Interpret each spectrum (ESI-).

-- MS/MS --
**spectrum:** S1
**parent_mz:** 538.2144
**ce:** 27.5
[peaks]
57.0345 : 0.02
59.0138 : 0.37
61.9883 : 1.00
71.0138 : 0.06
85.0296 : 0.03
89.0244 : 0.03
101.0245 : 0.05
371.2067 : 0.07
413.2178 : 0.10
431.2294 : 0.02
By mass alone: 71.0138 C3H3O2-, 59.0138 C2H3O2-. Formula: undetermined. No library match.

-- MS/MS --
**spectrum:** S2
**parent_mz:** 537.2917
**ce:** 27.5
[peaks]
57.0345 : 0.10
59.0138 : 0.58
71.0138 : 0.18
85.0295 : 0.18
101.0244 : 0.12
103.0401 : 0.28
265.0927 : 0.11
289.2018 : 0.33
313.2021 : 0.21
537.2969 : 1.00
By mass alone: 103.0401 C4H7O3-, 101.0244 C4H5O3-, 85.0295 C4H5O2-, 71.0138 C3H3O2-, 59.0138 C2H3O2-, 57.0345 C3H5O-. Formula: undetermined. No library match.

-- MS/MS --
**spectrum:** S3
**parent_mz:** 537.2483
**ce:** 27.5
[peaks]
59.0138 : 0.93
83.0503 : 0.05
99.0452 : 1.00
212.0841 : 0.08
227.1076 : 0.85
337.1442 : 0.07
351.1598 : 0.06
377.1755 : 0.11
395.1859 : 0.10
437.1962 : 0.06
By mass alone: 99.0452 C5H7O2-, 59.0138 C2H3O2-. Tentative formulas, best first: C23H41N2O10S-, score 0.11. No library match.

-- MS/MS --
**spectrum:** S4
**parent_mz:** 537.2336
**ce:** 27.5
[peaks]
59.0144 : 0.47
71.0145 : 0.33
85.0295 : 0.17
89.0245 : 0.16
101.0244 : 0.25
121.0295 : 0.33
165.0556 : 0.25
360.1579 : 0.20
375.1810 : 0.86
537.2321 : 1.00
Precursor loses C6H10O5 to 375.1810. By mass alone: 101.0244 C4H5O3-, 89.0245 C3H5O3-, 85.0295 C4H5O2-, 71.0145 C3H3O2-, 59.0144 C2H3O2-. Often a marker: 89.0245 (lactate); isomers are possible. Formula: undetermined. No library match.

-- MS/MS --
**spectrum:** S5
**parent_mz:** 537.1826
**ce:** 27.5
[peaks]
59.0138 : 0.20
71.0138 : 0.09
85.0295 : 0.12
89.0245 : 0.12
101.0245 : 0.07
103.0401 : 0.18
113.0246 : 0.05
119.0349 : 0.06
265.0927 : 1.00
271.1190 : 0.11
Tentative composition C22H33O15-.
Peak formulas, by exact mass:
59.0138 C2H3O2-
71.0138 C3H3O2-
85.0295 C4H5O2-
89.0245 C3H5O3-
101.0245 C4H5O3-
103.0401 C4H7O3-
113.0246 C5H5O3-
119.0349 C4H7O4-
265.0927 C10H17O8-
271.1190 C13H19O6-

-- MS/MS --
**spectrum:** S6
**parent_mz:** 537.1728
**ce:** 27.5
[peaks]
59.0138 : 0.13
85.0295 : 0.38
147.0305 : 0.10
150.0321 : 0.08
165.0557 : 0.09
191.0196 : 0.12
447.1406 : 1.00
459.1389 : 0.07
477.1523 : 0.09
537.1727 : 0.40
By mass alone: 147.0305 C5H7O5-, 85.0295 C4H5O2-, 59.0138 C2H3O2-. Formula: undetermined. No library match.

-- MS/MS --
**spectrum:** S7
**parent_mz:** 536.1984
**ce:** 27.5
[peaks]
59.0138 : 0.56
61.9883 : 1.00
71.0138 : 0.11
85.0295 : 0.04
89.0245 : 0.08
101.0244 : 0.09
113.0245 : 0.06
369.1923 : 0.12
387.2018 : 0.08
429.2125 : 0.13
By mass alone: 113.0245 C5H5O3-, 101.0244 C4H5O3-, 89.0245 C3H5O3-, 71.0138 C3H3O2-, 59.0138 C2H3O2-. Tentative formulas, best first: C26H36NO7P2-, score 0.13. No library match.

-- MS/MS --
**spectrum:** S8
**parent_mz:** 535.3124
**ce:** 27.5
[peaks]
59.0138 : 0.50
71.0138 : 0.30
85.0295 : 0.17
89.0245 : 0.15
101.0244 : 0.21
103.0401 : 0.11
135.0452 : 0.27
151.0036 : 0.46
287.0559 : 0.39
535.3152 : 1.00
Likely formula C26H48O11 ([M-H]-, ion C26H47O11-).
Peak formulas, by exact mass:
59.0138 C2H3O2-
71.0138 C3H3O2-
85.0295 C4H5O2-
89.0245 C3H5O3-
101.0244 C4H5O3-
103.0401 C4H7O3-
135.0452 C8H7O2-
535.3152 precursor

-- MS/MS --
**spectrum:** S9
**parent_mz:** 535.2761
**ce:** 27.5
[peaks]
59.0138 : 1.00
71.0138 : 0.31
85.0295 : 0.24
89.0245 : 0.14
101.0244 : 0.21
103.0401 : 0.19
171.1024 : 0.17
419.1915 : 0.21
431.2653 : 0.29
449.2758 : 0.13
Precursor loses C3H2O3 to 449.2758. By mass alone: 103.0401 C4H7O3-, 101.0244 C4H5O3-, 89.0245 C3H5O3-, 85.0295 C4H5O2-, 71.0138 C3H3O2-, 59.0138 C2H3O2-. Formula: undetermined. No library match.

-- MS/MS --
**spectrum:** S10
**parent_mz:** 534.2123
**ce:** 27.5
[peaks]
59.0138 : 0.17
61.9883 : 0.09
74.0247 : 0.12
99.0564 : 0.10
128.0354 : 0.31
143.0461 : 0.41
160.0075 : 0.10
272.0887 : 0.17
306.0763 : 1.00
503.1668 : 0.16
Likely formula C22H37N3O10S ([M-H]-, ion C22H36N3O10S-). Class: Carboxylic acids and derivatives.
Peak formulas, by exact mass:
59.0138 C2H3O2-
74.0247 C2H4NO2-
99.0564 C4H7N2O-
128.0354 C5H6NO3-
143.0461 C5H7N2O3-
160.0075 C5H6NO3S-
272.0887 C10H14N3O6-

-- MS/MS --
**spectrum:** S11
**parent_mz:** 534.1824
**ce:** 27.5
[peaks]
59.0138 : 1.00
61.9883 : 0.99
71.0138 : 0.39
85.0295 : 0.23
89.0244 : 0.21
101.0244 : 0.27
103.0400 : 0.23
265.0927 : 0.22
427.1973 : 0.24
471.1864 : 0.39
By mass alone: 103.0400 C4H7O3-, 101.0244 C4H5O3-, 89.0244 C3H5O3-, 85.0295 C4H5O2-, 71.0138 C3H3O2-, 59.0138 C2H3O2-. Often a marker: 89.0244 (lactate); isomers are possible. Tentative formulas, best first: C26H34NO7P2-, score 0.24. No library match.

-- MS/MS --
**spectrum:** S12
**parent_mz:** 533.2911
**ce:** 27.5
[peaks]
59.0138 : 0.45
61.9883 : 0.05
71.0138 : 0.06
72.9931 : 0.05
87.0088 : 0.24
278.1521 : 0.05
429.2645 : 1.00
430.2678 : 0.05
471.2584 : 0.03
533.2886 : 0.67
By mass alone: 87.0088 C3H3O3-, 71.0138 C3H3O2-, 59.0138 C2H3O2-. Formula: undetermined. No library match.

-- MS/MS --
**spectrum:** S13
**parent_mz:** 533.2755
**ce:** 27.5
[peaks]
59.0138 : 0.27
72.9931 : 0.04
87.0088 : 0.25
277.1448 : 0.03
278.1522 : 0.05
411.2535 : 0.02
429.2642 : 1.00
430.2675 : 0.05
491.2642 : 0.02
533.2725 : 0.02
The ion is C29H41O9-.

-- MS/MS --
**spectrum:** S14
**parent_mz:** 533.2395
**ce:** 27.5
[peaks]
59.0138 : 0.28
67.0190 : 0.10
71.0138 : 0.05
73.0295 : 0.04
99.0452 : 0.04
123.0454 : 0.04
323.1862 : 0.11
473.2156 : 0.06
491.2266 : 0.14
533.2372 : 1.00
By mass alone: 123.0454 C7H7O2-, 99.0452 C5H7O2-, 73.0295 C3H5O2-, 71.0138 C3H3O2-, 67.0190 C4H3O-, 59.0138 C2H3O2-. Formula: undetermined. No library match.

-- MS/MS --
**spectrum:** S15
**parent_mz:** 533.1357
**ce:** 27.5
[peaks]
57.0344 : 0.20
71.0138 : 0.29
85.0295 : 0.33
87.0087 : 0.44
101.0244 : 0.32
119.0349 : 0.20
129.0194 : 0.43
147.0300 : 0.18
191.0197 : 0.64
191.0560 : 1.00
Likely formula C18H30O18 ([M-H]-, ion C18H29O18-).
Peak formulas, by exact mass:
57.0344 C3H5O-
71.0138 C3H3O2-
85.0295 C4H5O2-
87.0087 C3H3O3-
101.0244 C4H5O3-
119.0349 C4H7O4-
129.0194 C5H5O4-
147.0300 C5H7O5-
191.0197 C6H7O7-
191.0560 C7H11O6-

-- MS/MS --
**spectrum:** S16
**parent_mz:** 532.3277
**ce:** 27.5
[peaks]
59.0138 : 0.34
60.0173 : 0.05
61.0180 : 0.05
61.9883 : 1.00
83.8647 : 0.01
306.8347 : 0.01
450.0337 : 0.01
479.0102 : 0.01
Tentative composition C30H46NO7-.
Peak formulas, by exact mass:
59.0138 C2H3O2-

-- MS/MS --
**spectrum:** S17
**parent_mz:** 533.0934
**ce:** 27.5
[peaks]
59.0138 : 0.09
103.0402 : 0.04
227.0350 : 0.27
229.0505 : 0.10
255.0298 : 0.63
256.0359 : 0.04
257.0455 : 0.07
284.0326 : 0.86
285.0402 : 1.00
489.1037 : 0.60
The ion is C24H21O14-. Class: Flavonoids.
Peak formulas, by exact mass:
59.0138 C2H3O2-
227.0350 C13H7O4-
229.0505 C13H9O4-
257.0455 C14H9O5-
284.0326 C15H8O6-•
489.1037 C23H21O12- loss of CO2

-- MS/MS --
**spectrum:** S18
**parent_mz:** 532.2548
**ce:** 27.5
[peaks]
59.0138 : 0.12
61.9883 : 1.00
Tentative composition C28H38NO9-.
Peak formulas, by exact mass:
59.0138 C2H3O2-

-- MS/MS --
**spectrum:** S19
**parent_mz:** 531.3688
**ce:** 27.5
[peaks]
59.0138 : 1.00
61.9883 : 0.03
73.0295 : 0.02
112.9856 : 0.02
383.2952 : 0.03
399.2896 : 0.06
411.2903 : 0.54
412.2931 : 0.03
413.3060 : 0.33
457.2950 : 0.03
Likely formula C32H52O6 ([M-H]-, ion C32H51O6-).
Peak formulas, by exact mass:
59.0138 C2H3O2-
411.2903 C27H39O3- loss of C5H12O3
413.3060 C27H41O3- loss of C5H10O3

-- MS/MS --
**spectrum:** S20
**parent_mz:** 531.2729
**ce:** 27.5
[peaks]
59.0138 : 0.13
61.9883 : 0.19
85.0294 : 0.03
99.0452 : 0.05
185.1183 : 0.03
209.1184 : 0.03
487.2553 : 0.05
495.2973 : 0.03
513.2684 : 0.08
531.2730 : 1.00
Precursor loses HCl to 495.2973. By mass alone: 99.0452 C5H7O2-, 85.0294 C4H5O2-, 59.0138 C2H3O2-. Formula: undetermined. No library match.

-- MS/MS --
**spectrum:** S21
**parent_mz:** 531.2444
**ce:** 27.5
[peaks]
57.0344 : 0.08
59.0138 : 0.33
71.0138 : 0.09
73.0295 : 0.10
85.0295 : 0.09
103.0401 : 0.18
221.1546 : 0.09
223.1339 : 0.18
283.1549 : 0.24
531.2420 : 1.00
By mass alone: 103.0401 C4H7O3-, 85.0295 C4H5O2-, 73.0295 C3H5O2-, 71.0138 C3H3O2-, 59.0138 C2H3O2-, 57.0344 C3H5O-. Formula: undetermined. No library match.

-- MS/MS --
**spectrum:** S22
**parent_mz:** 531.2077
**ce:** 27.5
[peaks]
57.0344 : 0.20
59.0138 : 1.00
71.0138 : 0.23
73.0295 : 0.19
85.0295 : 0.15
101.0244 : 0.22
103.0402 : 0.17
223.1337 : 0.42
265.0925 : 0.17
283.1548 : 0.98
Tentative composition C24H35O13-.
Peak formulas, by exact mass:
57.0344 C3H5O-
59.0138 C2H3O2-
71.0138 C3H3O2-
73.0295 C3H5O2-
85.0295 C4H5O2-
101.0244 C4H5O3-
103.0402 C4H7O3-
223.1337 C13H19O3-

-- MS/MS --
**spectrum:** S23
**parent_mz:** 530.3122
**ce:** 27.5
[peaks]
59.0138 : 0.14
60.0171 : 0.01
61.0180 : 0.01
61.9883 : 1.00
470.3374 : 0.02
Tentative composition C30H44NO7-.
Peak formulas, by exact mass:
59.0138 C2H3O2-

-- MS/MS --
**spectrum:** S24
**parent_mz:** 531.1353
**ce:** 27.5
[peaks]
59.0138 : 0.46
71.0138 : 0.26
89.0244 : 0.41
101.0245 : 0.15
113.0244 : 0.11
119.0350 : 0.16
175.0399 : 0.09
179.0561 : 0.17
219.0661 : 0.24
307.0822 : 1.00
Tentative composition C22H27O15-.
Peak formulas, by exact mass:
59.0138 C2H3O2-
71.0138 C3H3O2-
89.0244 C3H5O3-
101.0245 C4H5O3-
113.0244 C5H5O3-
119.0350 C4H7O4-
175.0399 C10H7O3-
179.0561 C6H11O6-
219.0661 C12H11O4-
307.0822 C15H15O7-

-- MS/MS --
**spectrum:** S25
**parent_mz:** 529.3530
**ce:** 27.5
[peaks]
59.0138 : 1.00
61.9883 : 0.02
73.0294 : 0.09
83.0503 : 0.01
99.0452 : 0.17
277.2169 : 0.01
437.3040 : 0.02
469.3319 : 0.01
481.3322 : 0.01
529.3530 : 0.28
Tentative composition C32H49O6-.
Peak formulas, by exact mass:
59.0138 C2H3O2-
73.0294 C3H5O2-
99.0452 C5H7O2-
529.3530 precursor

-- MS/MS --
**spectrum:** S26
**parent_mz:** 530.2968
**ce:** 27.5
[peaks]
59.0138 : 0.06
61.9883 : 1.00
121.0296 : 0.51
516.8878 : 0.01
Tentative composition C26H44NO10-.
Peak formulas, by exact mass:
59.0138 C2H3O2-
121.0296 C7H5O2-

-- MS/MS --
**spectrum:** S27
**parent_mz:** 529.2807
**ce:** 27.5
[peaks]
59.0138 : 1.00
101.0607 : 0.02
Likely formula C30H42O8 ([M-H]-, ion C30H41O8-).
Possible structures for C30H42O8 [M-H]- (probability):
0.37 Proscillaridin, CC1OC(OC2C=C3CCC4C(CCC5(C)C(c6ccc(=O)oc6)CCC45O)C3(C)CC2)C(O)C(O)C1O
0.63 something else
Peak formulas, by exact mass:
59.0138 C2H3O2-

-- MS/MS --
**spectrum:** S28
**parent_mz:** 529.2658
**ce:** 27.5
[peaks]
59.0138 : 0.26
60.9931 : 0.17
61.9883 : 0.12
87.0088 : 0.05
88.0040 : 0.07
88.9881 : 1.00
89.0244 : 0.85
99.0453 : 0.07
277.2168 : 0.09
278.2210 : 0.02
By mass alone: 99.0453 C5H7O2-, 89.0244 C3H5O3-, 59.0138 C2H3O2-. Often a marker: 89.0244 (lactate); isomers are possible. Formula: undetermined. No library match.

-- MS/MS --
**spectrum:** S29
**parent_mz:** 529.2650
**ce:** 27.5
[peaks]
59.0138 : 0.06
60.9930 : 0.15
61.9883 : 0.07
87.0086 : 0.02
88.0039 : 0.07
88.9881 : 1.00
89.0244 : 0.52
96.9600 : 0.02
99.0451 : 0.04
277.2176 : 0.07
By mass alone: 89.0244 C3H5O3-, 59.0138 C2H3O2-. Often a marker: 89.0244 (lactate); isomers are possible. Formula: undetermined. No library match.

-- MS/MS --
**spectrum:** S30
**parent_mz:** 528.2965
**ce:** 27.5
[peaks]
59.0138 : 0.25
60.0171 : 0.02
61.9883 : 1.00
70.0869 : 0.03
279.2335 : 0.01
Tentative composition C30H42NO7-.
Peak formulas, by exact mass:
59.0138 C2H3O2-

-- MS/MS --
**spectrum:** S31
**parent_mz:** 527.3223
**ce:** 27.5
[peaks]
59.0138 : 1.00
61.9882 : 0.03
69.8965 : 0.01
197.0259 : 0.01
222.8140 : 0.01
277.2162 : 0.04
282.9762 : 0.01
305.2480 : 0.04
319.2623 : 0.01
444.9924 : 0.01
Tentative composition C28H47O9-.
Peak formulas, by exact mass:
59.0138 C2H3O2-

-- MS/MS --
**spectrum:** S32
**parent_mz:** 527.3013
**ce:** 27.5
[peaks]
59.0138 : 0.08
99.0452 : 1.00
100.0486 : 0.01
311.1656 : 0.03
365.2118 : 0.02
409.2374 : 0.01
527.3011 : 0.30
Likely formula C31H44O7 ([M-H]-, ion C31H43O7-).
Peak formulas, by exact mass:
59.0138 C2H3O2-
99.0452 C5H7O2-
527.3011 precursor

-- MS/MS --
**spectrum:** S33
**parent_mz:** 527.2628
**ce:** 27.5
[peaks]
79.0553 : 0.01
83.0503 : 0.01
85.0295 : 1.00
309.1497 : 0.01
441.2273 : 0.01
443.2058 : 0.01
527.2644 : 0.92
By mass alone: 85.0295 C4H5O2-. Tentative formulas, best first: C23H44O11P-, score 0.58. The first would be C23H45O11P as [M-H]-. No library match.

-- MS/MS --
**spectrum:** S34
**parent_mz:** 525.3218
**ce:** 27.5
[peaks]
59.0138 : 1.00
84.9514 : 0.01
Tentative composition C32H45O6-.
Peak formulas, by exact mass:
59.0138 C2H3O2-

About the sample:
Source given for the study: Melia azedarach
Mass spectrometer: Q Exactive
Data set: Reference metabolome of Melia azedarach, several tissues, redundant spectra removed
